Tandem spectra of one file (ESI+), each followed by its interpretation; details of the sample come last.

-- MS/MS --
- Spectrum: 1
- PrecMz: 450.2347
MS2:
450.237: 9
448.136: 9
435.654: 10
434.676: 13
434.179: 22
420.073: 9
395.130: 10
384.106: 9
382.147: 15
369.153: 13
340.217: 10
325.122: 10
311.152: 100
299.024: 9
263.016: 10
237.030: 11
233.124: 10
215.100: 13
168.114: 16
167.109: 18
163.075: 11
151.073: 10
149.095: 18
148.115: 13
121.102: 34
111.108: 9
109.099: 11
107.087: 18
Ion formula C20H36NO10+; adduct and structure open. This scan alone may not settle the call. Much of the strong signal is not assigned to this ion. It comes off at 3.1 min.

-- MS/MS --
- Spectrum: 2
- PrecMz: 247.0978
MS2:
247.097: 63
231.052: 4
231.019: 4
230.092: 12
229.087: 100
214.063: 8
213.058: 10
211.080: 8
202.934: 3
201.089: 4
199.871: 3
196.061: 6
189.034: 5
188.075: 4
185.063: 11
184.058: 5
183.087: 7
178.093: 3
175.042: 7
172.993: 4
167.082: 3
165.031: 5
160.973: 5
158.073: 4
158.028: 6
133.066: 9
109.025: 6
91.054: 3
Likely formula C14H14O4 ([M+H]+, ion C14H15O4+). Confidence 0.80. It comes off at 3.2 min.
Annotated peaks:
m/z 133.066 C9H9O+
m/z 229.087 C14H13O3+ loss of H2O
m/z 247.097 precursor
Ranked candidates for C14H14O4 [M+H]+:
0.07 Aegelinol, CC1(C)Oc2cc3oc(=O)ccc3cc2CC1O
0.03 Marmesin, CC(C)(O)C1Cc2cc3ccc(=O)oc3cc2O1
0.90 other

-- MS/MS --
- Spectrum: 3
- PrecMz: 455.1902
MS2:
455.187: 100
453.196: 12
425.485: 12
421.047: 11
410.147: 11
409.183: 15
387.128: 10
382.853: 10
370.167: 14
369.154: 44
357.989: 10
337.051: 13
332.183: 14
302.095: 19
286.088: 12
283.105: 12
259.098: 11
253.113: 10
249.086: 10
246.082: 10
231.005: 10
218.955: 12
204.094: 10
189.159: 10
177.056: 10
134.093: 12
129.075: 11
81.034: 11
Best ion formula, uncertain: C20H32NaO10+. This scan alone may not settle the call. It comes off at 3.2 min.

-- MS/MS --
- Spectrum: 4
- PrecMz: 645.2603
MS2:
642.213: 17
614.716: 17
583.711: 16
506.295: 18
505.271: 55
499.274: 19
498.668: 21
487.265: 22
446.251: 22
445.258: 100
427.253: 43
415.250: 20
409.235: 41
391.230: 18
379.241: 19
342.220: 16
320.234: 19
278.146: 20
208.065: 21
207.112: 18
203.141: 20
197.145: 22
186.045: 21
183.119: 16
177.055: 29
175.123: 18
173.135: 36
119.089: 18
Likely formula C30H44O13S ([M+H]+, ion C30H45O13S+). This scan alone may not settle the call. Confidence 0.73. It comes off at 3.2 min.
Annotated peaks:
m/z 119.089 C6H15S+
m/z 173.135 C10H21S+
m/z 177.055 C10H9O3+
m/z 183.119 C11H19S+
m/z 203.141 C14H19O+
m/z 379.241 C29H31+
m/z 409.235 C26H33O4+
m/z 487.265 C28H39O7+

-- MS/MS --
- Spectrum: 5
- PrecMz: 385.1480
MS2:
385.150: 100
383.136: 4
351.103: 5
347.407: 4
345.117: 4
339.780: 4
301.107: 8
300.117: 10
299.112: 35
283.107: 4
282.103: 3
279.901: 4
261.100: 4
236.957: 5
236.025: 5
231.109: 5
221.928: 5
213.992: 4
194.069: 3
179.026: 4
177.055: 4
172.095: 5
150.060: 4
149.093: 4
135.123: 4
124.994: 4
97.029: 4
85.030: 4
Best ion formula, uncertain: C22H25O4S+. This scan alone may not settle the call. It comes off at 3.3 min.

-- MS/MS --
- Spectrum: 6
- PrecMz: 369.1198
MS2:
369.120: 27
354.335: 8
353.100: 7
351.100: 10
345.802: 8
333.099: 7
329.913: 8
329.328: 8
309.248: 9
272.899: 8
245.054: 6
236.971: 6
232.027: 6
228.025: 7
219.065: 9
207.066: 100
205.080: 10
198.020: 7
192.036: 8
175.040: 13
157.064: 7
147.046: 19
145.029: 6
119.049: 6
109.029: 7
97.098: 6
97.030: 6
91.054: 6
Likely formula C17H20O9 ([M+H]+, ion C17H21O9+). Confidence 0.79. It comes off at 3.3 min.
Annotated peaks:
m/z 91.054 C7H7+
m/z 109.029 C6H5O2+
m/z 119.049 C8H7O+
m/z 145.029 C9H5O2+
m/z 157.064 C11H9O+
m/z 175.040 C10H7O3+
m/z 207.066 C11H11O4+
m/z 219.065 C12H11O4+
m/z 333.099 C17H17O7+ loss of 2 H2O
m/z 369.120 precursor

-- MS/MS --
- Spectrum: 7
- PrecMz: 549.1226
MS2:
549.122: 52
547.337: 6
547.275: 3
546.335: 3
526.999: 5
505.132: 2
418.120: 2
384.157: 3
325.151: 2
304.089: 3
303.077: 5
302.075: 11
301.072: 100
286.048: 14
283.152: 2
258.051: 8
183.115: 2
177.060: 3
Tentatively Luteolin 4'-methyl ether 7-(6''-malonylglucoside), COc1ccc(-c2cc(=O)c3c(O)cc(OC4OC(COC(=O)CC(=O)O)C(O)C(O)C4O)cc3o2)cc1O or a related isomer (C25H24O14, [M+H]+). Class: Flavonoids. Confidence 0.52. It comes off at 3.3 min.
Annotated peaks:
m/z 301.072 C16H13O6+
m/z 549.122 precursor
Ranked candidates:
0.17 Luteolin 4'-methyl ether 7-(6''-malonylglucoside), COc1ccc(-c2cc(=O)c3c(O)cc(OC4OC(COC(=O)CC(=O)O)C(O)C(O)C4O)cc3o2)cc1O as [M+H]+
0.06 Chrysoeriol 7-O-(6''-malonyl-glucoside), COc1cc(-c2cc(=O)c3c(O)cc(OC4OC(COC(=O)CC(=O)O)C(O)C(O)C4O)cc3o2)ccc1O as [M+H]+
0.05 Peonidin 3-(6''-malonyl-glucoside), COc1cc(-c2[o+]c3cc(O)cc(O)c3cc2OC2OC(COC(=O)CC(=O)O)C(O)C(O)C2O)ccc1O as [M]+
0.72 other

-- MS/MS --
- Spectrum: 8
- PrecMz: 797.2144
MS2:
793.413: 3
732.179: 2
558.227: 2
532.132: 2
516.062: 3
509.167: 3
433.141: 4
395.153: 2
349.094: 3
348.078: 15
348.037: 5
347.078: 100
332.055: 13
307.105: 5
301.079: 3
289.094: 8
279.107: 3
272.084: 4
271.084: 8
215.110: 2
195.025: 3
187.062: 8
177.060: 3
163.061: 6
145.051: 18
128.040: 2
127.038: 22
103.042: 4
Likely formula C35H40O21 ([M+H]+, ion C35H41O21+). Confidence 0.87. It comes off at 3.3 min.
Annotated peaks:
m/z 127.038 C6H7O3+
m/z 163.061 C6H11O5+
m/z 289.094 C12H17O8+
m/z 347.078 C17H15O8+

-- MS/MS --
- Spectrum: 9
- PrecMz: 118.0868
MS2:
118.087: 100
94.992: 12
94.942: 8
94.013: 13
Best ion formula, uncertain: C5H12NO2+. It comes off at 3.3 min.

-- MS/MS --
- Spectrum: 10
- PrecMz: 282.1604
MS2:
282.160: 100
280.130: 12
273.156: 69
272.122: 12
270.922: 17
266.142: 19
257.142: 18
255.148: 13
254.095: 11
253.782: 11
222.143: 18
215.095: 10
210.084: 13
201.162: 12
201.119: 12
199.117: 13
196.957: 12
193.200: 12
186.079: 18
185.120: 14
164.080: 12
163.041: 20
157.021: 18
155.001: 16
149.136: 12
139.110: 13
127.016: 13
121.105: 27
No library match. No formula scored well. Mass differences fit HCN to 255.148. It comes off at 3.3 min.

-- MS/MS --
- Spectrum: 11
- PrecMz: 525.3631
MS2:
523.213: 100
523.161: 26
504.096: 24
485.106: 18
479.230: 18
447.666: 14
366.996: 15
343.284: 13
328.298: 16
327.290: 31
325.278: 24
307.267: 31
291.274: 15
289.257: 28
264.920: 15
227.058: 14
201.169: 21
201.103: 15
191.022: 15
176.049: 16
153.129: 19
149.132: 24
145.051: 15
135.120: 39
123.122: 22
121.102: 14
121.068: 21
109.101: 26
Best ion formula, uncertain: C26H53O10+. This scan alone may not settle the call. Much of the strong signal is not assigned to this ion. It comes off at 3.4 min.

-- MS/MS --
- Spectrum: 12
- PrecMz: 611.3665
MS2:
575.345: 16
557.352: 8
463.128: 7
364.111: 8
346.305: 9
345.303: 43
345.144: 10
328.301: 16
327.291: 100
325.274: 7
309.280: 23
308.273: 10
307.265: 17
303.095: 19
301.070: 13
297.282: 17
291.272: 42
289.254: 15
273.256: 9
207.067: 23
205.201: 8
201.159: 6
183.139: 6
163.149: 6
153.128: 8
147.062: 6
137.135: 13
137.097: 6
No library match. No formula scored well. Mass differences fit 2 H2O to 575.345. Fragments with one fitting formula: 163.149 C12H19+, 153.128 C10H17O+, 137.097 C9H13O+. It comes off at 3.4 min.

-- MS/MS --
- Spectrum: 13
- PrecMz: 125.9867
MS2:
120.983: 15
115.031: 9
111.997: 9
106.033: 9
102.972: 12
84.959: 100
Reads as calcium adduct ion (CaC3H4NO2+). Confidence 0.65. It comes off at 3.4 min.

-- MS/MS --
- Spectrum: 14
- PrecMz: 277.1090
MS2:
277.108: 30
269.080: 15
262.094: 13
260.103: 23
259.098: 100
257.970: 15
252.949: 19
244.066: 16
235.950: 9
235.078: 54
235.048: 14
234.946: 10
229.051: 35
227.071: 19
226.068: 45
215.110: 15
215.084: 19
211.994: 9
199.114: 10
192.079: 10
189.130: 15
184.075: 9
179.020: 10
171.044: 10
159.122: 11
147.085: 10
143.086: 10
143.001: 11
Best ion formula, uncertain: C15H17O5+. This scan alone may not settle the call. Much of the strong signal is not assigned to this ion. It comes off at 3.5 min.

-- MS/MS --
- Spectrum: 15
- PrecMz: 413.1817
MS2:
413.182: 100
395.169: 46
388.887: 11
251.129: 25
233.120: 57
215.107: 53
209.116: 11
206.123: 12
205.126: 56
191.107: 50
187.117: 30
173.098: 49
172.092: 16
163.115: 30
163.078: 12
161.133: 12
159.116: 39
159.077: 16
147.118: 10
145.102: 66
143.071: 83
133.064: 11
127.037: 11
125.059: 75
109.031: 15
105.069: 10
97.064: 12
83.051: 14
Best ion formula, uncertain: C20H29O9+. Confidence 0.66. It comes off at 3.5 min.
Annotated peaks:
m/z 97.064 C6H9O+
m/z 105.069 C8H9+
m/z 125.059 C7H9O2+
m/z 133.064 C9H9O+
m/z 143.071 C7H11O3+
m/z 145.102 C11H13+
m/z 159.116 C12H15+
m/z 161.133 C12H17+
m/z 191.107 C12H15O2+
m/z 209.116 C12H17O3+
m/z 215.107 C14H15O2+
m/z 251.129 C14H19O4+
m/z 395.169 C20H27O8+ loss of H2O
m/z 413.182 precursor

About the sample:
Sample origin: Citrus sinensis
MS platform: maXis 4G
Preparation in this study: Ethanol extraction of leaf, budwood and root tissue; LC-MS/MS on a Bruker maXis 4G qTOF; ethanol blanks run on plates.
Strain: Hamlin scion
Disease rating: 1
Material: Leaf
Setting: orchard grove
Genotype: rootstock Swingle
Extract: ethanol
Health: Survivor
Project: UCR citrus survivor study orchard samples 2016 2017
